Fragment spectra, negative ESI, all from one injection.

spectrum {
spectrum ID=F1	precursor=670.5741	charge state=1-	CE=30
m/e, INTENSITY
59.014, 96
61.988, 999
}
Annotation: By mass alone: 59.014 C2H3O2-. Ranked ion formulas (unconfirmed): C38H76N3O6- (score 0.20, explains 77%). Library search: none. It comes off at 817 s.

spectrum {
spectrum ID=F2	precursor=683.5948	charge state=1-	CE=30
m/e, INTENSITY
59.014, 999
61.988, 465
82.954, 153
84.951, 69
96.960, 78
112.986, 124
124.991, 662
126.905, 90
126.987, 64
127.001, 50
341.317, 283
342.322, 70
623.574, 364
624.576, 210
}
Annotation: Mass differences fit C2H4O2 to 623.574. By mass alone: 59.014 C2H3O2-. Formula: undetermined. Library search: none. It comes off at 601 s.

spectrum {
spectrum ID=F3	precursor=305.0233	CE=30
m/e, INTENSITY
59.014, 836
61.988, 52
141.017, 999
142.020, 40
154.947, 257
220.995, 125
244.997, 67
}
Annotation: Probably not a sample metabolite as such: salt cluster ion, C8H12O8Na3-. It comes off at 821 s.

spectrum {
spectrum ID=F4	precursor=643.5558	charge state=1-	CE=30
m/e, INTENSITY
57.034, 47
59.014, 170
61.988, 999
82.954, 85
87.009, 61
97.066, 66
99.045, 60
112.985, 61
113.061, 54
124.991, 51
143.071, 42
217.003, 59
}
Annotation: By mass alone: 113.061 C6H9O2-, 99.045 C5H7O2-, 97.066 C6H9O-, 87.009 C3H3O3-, 59.014 C2H3O2-. Formula: undetermined. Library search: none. It comes off at 817 s.

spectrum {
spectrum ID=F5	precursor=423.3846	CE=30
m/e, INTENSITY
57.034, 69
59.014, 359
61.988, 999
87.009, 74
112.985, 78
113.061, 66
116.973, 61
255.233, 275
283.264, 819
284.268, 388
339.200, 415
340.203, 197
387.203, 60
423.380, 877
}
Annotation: By mass alone: 113.061 C6H9O2-, 87.009 C3H3O3-, 59.014 C2H3O2-, 57.034 C3H5O-. Formula: undetermined. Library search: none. It comes off at 708 s.

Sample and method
Sample origin: Homo sapiens
Mass spectrometer: Thermo Q Exactive Orbitrap
This injection: clinical group: healthy control; material: blood serum; sample source: Blood serum; chromatography: Reversed phase; ACQUITY UPLC BEH C18 (50 x 2.1 mm, 1.7 µm); treatment: C
Data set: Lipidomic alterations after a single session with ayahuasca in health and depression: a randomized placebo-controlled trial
